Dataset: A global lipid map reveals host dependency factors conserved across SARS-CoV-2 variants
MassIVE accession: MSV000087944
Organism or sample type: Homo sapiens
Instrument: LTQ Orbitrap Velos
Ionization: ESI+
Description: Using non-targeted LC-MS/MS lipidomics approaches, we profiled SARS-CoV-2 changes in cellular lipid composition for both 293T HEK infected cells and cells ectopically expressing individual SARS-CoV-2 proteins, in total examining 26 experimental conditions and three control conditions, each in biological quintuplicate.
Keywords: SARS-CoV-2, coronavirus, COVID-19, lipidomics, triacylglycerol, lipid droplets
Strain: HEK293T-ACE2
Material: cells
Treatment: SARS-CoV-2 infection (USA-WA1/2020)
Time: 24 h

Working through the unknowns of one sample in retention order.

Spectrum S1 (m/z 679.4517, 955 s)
184.0742 79
439.2050 170 C26H32O4P+
455.2004 80 C26H32O5P+
493.2522 76 C30H38O4P+
495.2678 291 C30H40O4P+
511.2629 999 C30H40O5P+
549.3146 136 C34H46O4P+
551.3308 116 C34H48O4P+
567.3256 761 C34H48O5P+
605.3778 149 C38H54O4P+ (loss of C4H10O)
623.3890 204 C38H56O5P+ (loss of C4H8)
661.4410 76 C42H62O4P+ (loss of H2O)
Result: Ion C42H64O5P+, likely [M+H]+ of C42H63O5P; structure open. A better scan would help confirm this.
Candidates for C42H63O5P [M+H]+, with the chance of each: CC(C)(C)c1ccc(OP(=O)(Oc2ccc(C(C)(C)C)cc2C(C)(C)C)Oc2ccc(C(C)(C)CO)cc2C(C)(C)C)c(C(C)(C)C)c1 (in silico): 11% | something else: 89%

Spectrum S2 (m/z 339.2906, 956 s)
95.0860 90 C7H11+
97.0652 16 C6H9O+
97.1017 89 C7H13+
107.0862 25 C8H11+
109.1018 67 C8H13+
111.1175 41 C8H15+
121.1019 68 C9H13+
123.1175 29 C9H15+
135.1176 78 C10H15+
139.1126 20 C9H15O+
149.1335 42 C11H17+
153.1286 16 C10H17O+
163.1492 23 C12H19+
247.2435 34 C18H31+ (loss of C3H8O3)
256.2651 109
257.2687 31
265.2544 51 C18H33O+ (loss of C3H6O2)
339.2912 999 precursor
Result: Composition C21H39O3+; not identified further. May be an in-source fragment.

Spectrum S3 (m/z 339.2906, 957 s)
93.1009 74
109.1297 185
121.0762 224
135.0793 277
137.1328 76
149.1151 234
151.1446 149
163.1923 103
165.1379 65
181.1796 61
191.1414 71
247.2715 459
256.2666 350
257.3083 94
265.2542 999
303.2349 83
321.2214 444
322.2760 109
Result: Ion formula probably C21H39O3+. May be an in-source fragment. Some main peaks are unassigned, so the spectrum may be mixed.

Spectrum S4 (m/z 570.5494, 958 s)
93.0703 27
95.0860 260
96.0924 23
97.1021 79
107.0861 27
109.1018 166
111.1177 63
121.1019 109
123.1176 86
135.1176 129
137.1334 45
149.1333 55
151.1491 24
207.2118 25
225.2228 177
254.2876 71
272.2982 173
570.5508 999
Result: Fragments with one fitting formula: 151.1491 C11H19+, 149.1333 C11H17+, 137.1334 C10H17+, 135.1176 C10H15+, 123.1176 C9H15+, 121.1019 C9H13+, 111.1177 C8H15+, 109.1018 C8H13+, 107.0861 C8H11+, 97.1021 C7H13+, 95.0860 C7H11+, 93.0703 C7H9+.

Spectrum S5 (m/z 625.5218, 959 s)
267.1686 47
339.2958 281
341.3210 999 C25H41+
569.4238 32
606.9613 32
607.5717 150
Result: Ion formula probably C41H69O4+.

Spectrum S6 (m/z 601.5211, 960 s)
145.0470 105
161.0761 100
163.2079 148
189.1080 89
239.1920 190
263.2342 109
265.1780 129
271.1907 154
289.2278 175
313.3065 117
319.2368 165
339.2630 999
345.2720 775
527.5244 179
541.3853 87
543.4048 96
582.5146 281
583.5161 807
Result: Ion formula probably C39H69O4+. A better scan would help confirm this. Some main peaks are unassigned, so the spectrum may be mixed.

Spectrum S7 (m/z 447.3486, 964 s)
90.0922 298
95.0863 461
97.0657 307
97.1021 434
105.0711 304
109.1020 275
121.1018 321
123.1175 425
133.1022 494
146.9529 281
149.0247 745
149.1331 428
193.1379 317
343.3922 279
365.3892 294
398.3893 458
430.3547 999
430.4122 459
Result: Ion formula probably C28H47O4+.

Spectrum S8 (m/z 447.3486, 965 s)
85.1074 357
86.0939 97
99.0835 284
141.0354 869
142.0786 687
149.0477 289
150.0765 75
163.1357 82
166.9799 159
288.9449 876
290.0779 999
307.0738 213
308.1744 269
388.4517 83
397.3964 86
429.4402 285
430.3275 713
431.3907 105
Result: Ion formula probably C28H47O4+. A better scan would help confirm this. Some main peaks are unassigned, so the spectrum may be mixed.

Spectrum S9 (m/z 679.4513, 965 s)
439.2055 189 C26H32O4P+
455.2007 81 C26H32O5P+
493.2525 93 C30H38O4P+
495.2684 305 C30H40O4P+
511.2634 999 C30H40O5P+
549.3157 204 C34H46O4P+
551.3312 123 C34H48O4P+
567.3262 806 C34H48O5P+
605.3782 231 C38H54O4P+ (loss of C4H10O)
623.3895 232 C38H56O5P+ (loss of C4H8)
661.4412 115 C42H62O4P+ (loss of H2O)
Result: Ion C42H64O5P+, likely [M+H]+ of C42H63O5P; structure open.
Candidates for C42H63O5P [M+H]+, with the chance of each: CC(C)(C)c1ccc(OP(=O)(Oc2ccc(C(C)(C)C)cc2C(C)(C)C)Oc2ccc(C(C)(C)CO)cc2C(C)(C)C)c(C(C)(C)C)c1 (in silico): 15% | CC(C)(C)c1ccc(OP(=O)(Oc2ccc(C(C)(C)C)cc2C(C)(C)C)Oc2ccc(C(C)(C)C)cc2C(C)(C)CO)c(C(C)(C)C)c1 (in silico): 3% | something else: 82%

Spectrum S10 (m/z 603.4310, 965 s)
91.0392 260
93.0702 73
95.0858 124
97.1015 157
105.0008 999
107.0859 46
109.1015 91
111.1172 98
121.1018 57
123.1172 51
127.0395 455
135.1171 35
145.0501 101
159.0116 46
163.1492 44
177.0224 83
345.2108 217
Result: Fragments with one fitting formula: 145.0501 C6H9O4+, 127.0395 C6H7O3+, 123.1172 C9H15+, 121.1018 C9H13+, 111.1172 C8H15+, 109.1015 C8H13+, 97.1015 C7H13+, 95.0858 C7H11+, 93.0702 C7H9+, 91.0392 C3H7O3+. Tentative formulas, best first: C33H63O7S+ 0.23.

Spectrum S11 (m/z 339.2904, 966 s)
93.0702 17 C7H9+
95.0859 87 C7H11+
97.1015 85 C7H13+
107.0860 23 C8H11+
109.1016 65 C8H13+
111.0808 18 C7H11O+
111.1173 43 C8H15+
121.1017 81 C9H13+
123.1173 30 C9H15+
125.0967 16 C8H13O+
135.1174 79 C10H15+
139.1125 22 C9H15O+
149.1332 43 C11H17+
153.1279 16 C10H17O+
163.1488 23 C12H19+
247.2431 35 C18H31+ (loss of C3H8O3)
265.2536 47 C18H33O+ (loss of C3H6O2)
339.2906 999 precursor
Result: Ion C21H39O3+, likely [M+H-H2O]+ of C21H40O4; structure open.

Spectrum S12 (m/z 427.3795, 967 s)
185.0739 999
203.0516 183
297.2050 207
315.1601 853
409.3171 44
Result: Composition C26H51O4+; not identified further. A better scan would help confirm this. Some main peaks are unassigned, so the spectrum may be mixed.

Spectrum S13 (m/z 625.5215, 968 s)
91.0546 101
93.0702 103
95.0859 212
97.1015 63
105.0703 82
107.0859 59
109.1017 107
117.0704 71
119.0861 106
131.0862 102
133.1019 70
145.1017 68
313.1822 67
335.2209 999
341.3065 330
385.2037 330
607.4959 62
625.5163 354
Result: Ion formula probably C41H69O4+.

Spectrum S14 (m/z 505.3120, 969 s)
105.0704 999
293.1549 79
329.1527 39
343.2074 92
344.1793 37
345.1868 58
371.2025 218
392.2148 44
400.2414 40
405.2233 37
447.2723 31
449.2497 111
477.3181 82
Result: Precursor loses C4H8 to 449.2497. Fragments with one fitting formula: 105.0704 C8H9+.

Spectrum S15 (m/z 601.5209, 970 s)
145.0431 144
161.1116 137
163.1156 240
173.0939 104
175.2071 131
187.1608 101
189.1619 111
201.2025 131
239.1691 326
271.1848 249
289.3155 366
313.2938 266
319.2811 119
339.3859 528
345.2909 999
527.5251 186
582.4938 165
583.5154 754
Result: Composition C39H69O4+; not identified further. A better scan would help confirm this. Some main peaks are unassigned, so the spectrum may be mixed.

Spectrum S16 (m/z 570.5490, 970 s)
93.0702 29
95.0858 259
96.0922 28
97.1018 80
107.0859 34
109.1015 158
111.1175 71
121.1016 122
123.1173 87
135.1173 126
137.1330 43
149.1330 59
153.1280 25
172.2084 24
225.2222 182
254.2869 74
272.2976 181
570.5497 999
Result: Fragments with one fitting formula: 153.1280 C10H17O+, 149.1330 C11H17+, 137.1330 C10H17+, 135.1173 C10H15+, 123.1173 C9H15+, 121.1016 C9H13+, 111.1175 C8H15+, 109.1015 C8H13+, 107.0859 C8H11+, 97.1018 C7H13+, 95.0858 C7H11+, 93.0702 C7H9+.

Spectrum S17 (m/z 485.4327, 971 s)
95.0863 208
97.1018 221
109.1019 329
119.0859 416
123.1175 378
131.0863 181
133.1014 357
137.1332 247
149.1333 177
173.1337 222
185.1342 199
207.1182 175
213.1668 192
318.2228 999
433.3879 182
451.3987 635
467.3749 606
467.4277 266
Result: Fragments with one fitting formula: 173.1337 C13H17+, 149.1333 C11H17+, 137.1332 C10H17+, 133.1014 C10H13+, 131.0863 C10H11+, 123.1175 C9H15+, 119.0859 C9H11+, 109.1019 C8H13+, 97.1018 C7H13+, 95.0863 C7H11+.

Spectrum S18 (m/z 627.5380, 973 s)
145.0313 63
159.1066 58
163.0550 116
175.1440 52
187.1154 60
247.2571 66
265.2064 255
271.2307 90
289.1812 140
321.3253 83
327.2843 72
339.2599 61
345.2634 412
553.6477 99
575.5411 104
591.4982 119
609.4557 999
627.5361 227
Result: Composition C41H71O4+; not identified further. A better scan would help confirm this. Some main peaks are unassigned, so the spectrum may be mixed.

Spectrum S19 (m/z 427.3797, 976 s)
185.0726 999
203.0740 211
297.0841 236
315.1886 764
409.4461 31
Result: Composition C26H51O4+; not identified further. A better scan would help confirm this. Some main peaks are unassigned, so the spectrum may be mixed.

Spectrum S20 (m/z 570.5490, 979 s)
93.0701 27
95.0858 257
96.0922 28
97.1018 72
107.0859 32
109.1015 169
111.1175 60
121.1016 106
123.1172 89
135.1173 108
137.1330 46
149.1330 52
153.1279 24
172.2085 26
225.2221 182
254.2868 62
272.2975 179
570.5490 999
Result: Fragments with one fitting formula: 153.1279 C10H17O+, 149.1330 C11H17+, 137.1330 C10H17+, 135.1173 C10H15+, 123.1172 C9H15+, 121.1016 C9H13+, 111.1175 C8H15+, 109.1015 C8H13+, 107.0859 C8H11+, 97.1018 C7H13+, 95.0858 C7H11+, 93.0701 C7H9+.

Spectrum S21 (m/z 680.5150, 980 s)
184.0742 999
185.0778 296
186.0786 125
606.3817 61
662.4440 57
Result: Ion formula probably C36H73NO8P+. The selected precursor is its M+2 isotope peak.

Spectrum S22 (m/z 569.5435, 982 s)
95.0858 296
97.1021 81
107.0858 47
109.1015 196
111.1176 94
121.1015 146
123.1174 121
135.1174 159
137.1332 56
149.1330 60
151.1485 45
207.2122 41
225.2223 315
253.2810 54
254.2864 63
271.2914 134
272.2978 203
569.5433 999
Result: Fragments with one fitting formula: 151.1485 C11H19+, 149.1330 C11H17+, 137.1332 C10H17+, 135.1174 C10H15+, 123.1174 C9H15+, 121.1015 C9H13+, 111.1176 C8H15+, 109.1015 C8H13+, 107.0858 C8H11+, 97.1021 C7H13+, 95.0858 C7H11+.

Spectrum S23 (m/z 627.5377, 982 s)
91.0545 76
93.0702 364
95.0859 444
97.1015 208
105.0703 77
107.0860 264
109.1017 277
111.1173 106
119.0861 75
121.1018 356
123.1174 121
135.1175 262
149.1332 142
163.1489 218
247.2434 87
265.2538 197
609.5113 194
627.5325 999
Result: Tentative formulas, best first: C41H71O4+ 0.57. Assuming C41H71O4+: fragments: 265.2538 C18H33O+, 247.2434 C18H31+, 163.1489 C12H19+, 149.1332 C11H17+, 135.1175 C10H15+, 123.1174 C9H15+, 121.1018 C9H13+, 119.0861 C9H11+, 111.1173 C8H15+, 109.1017 C8H13+, 107.0860 C8H11+, 105.0703 C8H9+, 97.1015 C7H13+, 95.0859 C7H11+, 93.0702 C7H9+, 91.0545 C7H7+.

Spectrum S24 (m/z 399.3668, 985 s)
95.0858 12 C7H11+
97.1015 47 C7H13+
101.0423 19 C5H9S+
105.0375 8 C4H9OS+
109.1016 9 C8H13+
111.1172 38 C8H15+
115.0580 7 C6H11S+
119.0529 15 C5H11OS+
123.1175 7 C9H15+
125.1330 16 C9H17+
133.0688 12 C6H13OS+
171.1214 7 C10H19S+
175.1158 56 C9H19OS+
189.1312 15 C10H21OS+
245.1941 7 C14H29OS+
273.2256 8 C16H33OS+
381.3572 21 C25H49S+ (loss of H2O)
399.3672 999 precursor
Result: Ion formula probably C25H51OS+.

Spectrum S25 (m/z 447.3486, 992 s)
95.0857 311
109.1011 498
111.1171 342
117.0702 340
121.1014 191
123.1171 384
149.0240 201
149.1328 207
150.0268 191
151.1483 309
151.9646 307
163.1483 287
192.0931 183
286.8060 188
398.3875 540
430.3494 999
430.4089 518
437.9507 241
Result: Ion formula probably C28H47O4+.
